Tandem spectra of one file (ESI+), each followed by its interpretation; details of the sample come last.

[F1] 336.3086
87.0470   5.8
89.0608   14.0
99.1161   4.8 <C7H15+>
103.0745   4.1 <C5H11O2+>
111.1188   4.8 <C8H15+>
113.1295   4.6
119.0912   5.4
133.0855   11.5
133.1417   5.3
151.0959   64.6 <C6H15O4+>
152.1028   9.4
213.2193   4.3
238.0944   5.9
252.0410   4.8
258.0678   5.4
275.2591   4.6 <C16H35O3+>
319.2826   100.0 <C18H39O4+>
320.2862   19.4
Call: [M+NH4]+ of C18H38O4; probably Triethylene Glycol Monododecyl Ether, CCCCCCCCCCCCOCCOCCOCCO or a near isomer. Likely class: Organooxygen compounds. This scan alone may not settle the call. Confidence 0.75. RT 6.7 min.
Possible structures for C18H38O4 [M+NH4]+ (probability): Triethylene Glycol Monododecyl Ether, CCCCCCCCCCCCOCCOCCOCCO, p=75% | none of these, p=25%

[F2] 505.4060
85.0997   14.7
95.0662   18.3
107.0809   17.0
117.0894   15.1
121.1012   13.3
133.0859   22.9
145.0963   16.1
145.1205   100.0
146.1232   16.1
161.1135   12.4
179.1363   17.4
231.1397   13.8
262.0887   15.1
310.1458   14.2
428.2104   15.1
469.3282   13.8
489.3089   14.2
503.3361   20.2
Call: Tentative composition C28H57O7+. This ion alone may not settle the call. Some main peaks are unassigned, so the spectrum may be mixed. RT 6.9 min.

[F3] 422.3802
85.0951   3.9
89.0580   6.8
111.1169   4.5 <C8H15+>
117.1048   3.9
133.0872   9.5
151.0998   4.1
155.1465   3.7
177.1086   5.8
183.0682   3.6
195.1214   10.4 <C8H19O5+>
196.1265   6.1
211.2406   3.4
299.3046   4.1
343.3365   3.9
400.2445   3.3
405.3553   100.0 <C23H49O5+>
406.3618   32.2
422.3842   3.9 <precursor>
Call: [M+NH4]+ of C23H48O5; a weak lead is 2-[2-[2-(2-pentadecoxyethoxy)ethoxy]ethoxy]ethanol, CCCCCCCCCCCCCCCOCCOCCOCCOCCO or something close to it. Likely class: Organooxygen compounds. Confidence 0.61. RT 7.7 min.
Possible structures for C23H48O5 [M+NH4]+ (probability): 2-[2-[2-(2-pentadecoxyethoxy)ethoxy]ethoxy]ethanol, CCCCCCCCCCCCCCCOCCOCCOCCOCCO, p=61% | none of these, p=39%

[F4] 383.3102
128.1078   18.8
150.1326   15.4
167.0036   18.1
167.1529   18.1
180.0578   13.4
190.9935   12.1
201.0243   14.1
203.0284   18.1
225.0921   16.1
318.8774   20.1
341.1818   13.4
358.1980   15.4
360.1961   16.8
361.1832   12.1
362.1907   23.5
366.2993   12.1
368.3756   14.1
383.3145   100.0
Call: Tentative composition C21H44NaO4+. This ion alone may not settle the call. Some main peaks are unassigned, so the spectrum may be mixed. RT 7.8 min.

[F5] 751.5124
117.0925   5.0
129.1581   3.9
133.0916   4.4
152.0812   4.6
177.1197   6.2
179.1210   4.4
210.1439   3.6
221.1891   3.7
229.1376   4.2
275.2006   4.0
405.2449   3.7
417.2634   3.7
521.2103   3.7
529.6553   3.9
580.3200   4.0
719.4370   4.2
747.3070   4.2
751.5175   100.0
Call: Tentative composition C37H76NaO13+. This ion alone may not settle the call. RT 6.9 min.

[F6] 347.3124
83.0805   8.3
85.0837   12.4
89.0611   71.7
90.0627   13.3
91.0766   8.6 <C4H11O2+>
97.1204   7.9
107.0704   19.7 <C4H11O3+>
113.0610   11.4 <C6H9O2+>
133.0868   37.5
134.0863   10.2
151.0975   100.0 <C6H15O4+>
151.1228   13.3
152.1012   10.8
153.0983   8.9
197.2246   9.8 <C14H29+>
286.2821   7.9
287.2365   9.5
347.3159   34.9 <precursor>
Call: C20H43O4+; most likely C20H42O4 as [M+H]+. No structure assigned. This scan alone may not settle the call. Confidence 0.86. RT 7.4 min.
Possible structures for C20H42O4 [M+H]+ (probability): 2-[2-(2-tetradecoxyethoxy)ethoxy]ethanol, CCCCCCCCCCCCCCOCCOCCOCCO, p=31% | 2-[2-(2-tetradecan-5-yloxyethoxy)ethoxy]ethanol, CCCCCCCCCC(CCCC)OCCOCCOCCO, p=3% | 2-[2-(2-tetradecan-7-yloxyethoxy)ethoxy]ethanol, CCCCCCCC(CCCCCC)OCCOCCOCCO, p=3% | none of these, p=63%

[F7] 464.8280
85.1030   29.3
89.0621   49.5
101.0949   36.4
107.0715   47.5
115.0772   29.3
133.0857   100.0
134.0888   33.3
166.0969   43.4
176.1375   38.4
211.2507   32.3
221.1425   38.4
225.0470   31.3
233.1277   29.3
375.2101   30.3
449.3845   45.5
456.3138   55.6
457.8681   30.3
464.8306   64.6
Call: By mass alone: 115.0772 C6H11O2+, 85.1030 C6H13+. RT 7.5 min.

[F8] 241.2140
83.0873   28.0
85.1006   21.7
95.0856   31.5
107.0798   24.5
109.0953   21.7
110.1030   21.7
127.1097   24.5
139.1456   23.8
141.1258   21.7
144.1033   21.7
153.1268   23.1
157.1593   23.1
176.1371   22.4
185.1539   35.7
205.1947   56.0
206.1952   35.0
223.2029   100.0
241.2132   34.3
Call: Tentative composition C15H29O2+. RT 6.9 min.

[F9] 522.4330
113.1326   5.8 <C8H17+>
133.0850   10.7
145.1222   100.0 <C8H17O2+>
146.1209   8.6
167.0673   6.4
217.1829   11.1
289.2360   13.5 <C16H33O4+>
327.1996   17.1
337.2851   5.4
338.1158   5.6
421.3519   6.8 <C23H49O6+>
474.1813   5.4
503.3372   5.4
505.4104   21.8 <C28H57O7+>
505.4796   6.9
507.4237   8.4
509.4024   17.3
522.4326   6.4 <precursor>
Call: Tentatively 1,6,11,16,21,26,31-heptaoxacyclopentatriacontane, C1CCOCCCCOCCCCOCCCCOCCCCOCCCCOCCCCOC1 (C28H56O7, [M+NH4]+). This scan alone may not settle the call. Confidence 0.58. RT 6.9 min.
Possible structures for C28H56O7 [M+NH4]+ (probability): 1,6,11,16,21,26,31-heptaoxacyclopentatriacontane, C1CCOCCCCOCCCCOCCCCOCCCCOCCCCOCCCCOC1, p=58% | none of these, p=42%

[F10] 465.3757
89.0595   42.3
97.1053   9.1
99.1178   9.3 <C7H15+>
127.1427   8.6
133.0858   73.8
177.1106   40.0
221.1373   11.3
223.0638   10.6
227.2360   31.5 <C15H31O+>
239.1413   8.6
271.2651   8.8 <C17H35O2+>
283.1752   43.3 <C12H27O7+>
284.1791   9.8
315.2851   10.6
378.3263   11.8
421.3514   11.6 <C23H49O6+>
463.3329   14.1
465.3785   100.0 <precursor>
Call: Tentative composition C25H53O7+. Confidence 0.58. RT 7.0 min.
Possible structures for C25H52O7 [M+H]+ (probability): CCCCCCCCCCCCCOCCOCCOCCOCCOCCOCCO, p=38% | CCCCCCCOCCOCCOCCOCCOCCOCCOCCCCCC, p=3% | none of these, p=59%

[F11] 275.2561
85.1005   11.1 <C6H13+>
86.1057   3.9
89.0595   23.7
90.0660   6.5
107.0700   100.0 <C4H11O3+>
107.1227   7.3
108.0716   6.0
111.1188   4.7 <C8H15+>
113.1220   4.9
127.1444   3.8
141.1637   4.6 <C10H21+>
169.1926   3.9
190.0665   3.8
213.2176   3.9
233.1211   5.5
254.2336   4.1
266.1537   5.2
275.2573   13.5 <precursor>
Call: C16H35O3+; most likely C16H34O3 as [M+H]+. No structure assigned. This scan alone may not settle the call. Confidence 0.79. RT 6.7 min.
Possible structures for C16H34O3 [M+H]+ (probability): 2-(2-dodecoxyethoxy)ethanol, CCCCCCCCCCCCOCCOCCO, p=32% | none of these, p=68%

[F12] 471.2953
89.0631   11.2
91.0574   10.9 <C4H11S+>
97.0986   10.9
111.0814   9.6 <C7H11O+>
138.0535   10.6
142.1644   11.9
161.1292   9.9
173.1585   8.7
177.1143   9.3 <C8H17O4+>
189.0389   8.7
195.1245   24.4 <C8H19O5+>
255.1720   8.3 <C18H23O+>
255.1942   9.9 <C15H27O3+>
391.3420   100.0 <C22H47O5+>
392.3454   34.0
410.3320   9.9
414.2624   9.0
455.3620   9.6
Call: Tentative composition C22H47O8S+. This scan alone may not settle the call. Confidence 0.52. RT 7.2 min.
Possible structures for C22H46O8S [M+H]+ (probability): CCCCCCCCCCCCCCOCCOCCOCCOCCOS(=O)(=O)O, p=30% | none of these, p=70%

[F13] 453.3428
81.0304   8.5
101.0966   15.8 <C6H13O+>
115.0747   15.1 <C6H11O2+>
115.1118   83.8 <C7H15O+>
117.0907   100.0 <C6H13O2+>
135.1020   9.4 <C6H15O3+>
173.1533   82.8 <C10H21O2+>
175.1330   56.6 <C9H19O3+>
185.1323   7.6 <C14H17+>
214.1479   7.2
231.1929   17.2 <C13H27O3+>
232.1991   7.9
233.1744   43.9 <C12H25O4+>
234.1781   16.2
291.2166   18.9 <C15H31O5+>
307.2491   7.3 <C16H35O5+>
313.2033   6.9
349.2563   14.1 <C18H37O6+>
Call: Tentative composition C23H49O8+. Confidence 0.59. RT 7.8 min.
Possible structures for C23H48O8 [M+H]+ (probability): CCOC(C)COC(C)COC(C)COC(C)COC(C)COC(C)COC(C)CO, p=7% | CCOCC(C)OCC(C)OCC(C)OCC(C)OCC(C)OCC(C)OCC(C)O, p=7% | none of these, p=86%

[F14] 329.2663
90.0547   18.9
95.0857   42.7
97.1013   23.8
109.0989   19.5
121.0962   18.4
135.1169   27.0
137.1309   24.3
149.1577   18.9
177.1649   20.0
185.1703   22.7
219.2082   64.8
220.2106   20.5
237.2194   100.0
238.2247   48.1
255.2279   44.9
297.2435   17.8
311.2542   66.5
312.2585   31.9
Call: The ion is C19H37O4+. This scan alone may not settle the call. Some main peaks are unassigned, so the spectrum may be mixed. RT 6.8 min.

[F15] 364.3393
89.0620   8.0
90.0627   11.7
127.1456   10.3
133.0853   18.3
134.0886   8.3
141.1669   8.3
151.0709   10.3
151.0973   46.0 <C6H15O4+>
152.1005   13.7
197.2347   12.0
217.0362   10.0
221.0919   8.3
285.2725   8.7
343.1571   9.0
347.2734   8.7
347.3156   100.0 <C20H43O4+>
347.3570   9.3
348.3217   25.7
Call: Tentative composition C20H46NO4+. This ion alone may not settle the call. Confidence 0.73. RT 7.4 min.

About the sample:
Sample origin: Homo sapiens
Mass spectrometer: maXis
Method: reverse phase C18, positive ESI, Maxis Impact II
Time: Week 3
Material: skin swab, upper back
Clinical group: healthy
Title: Lululemon clothes study
MassIVE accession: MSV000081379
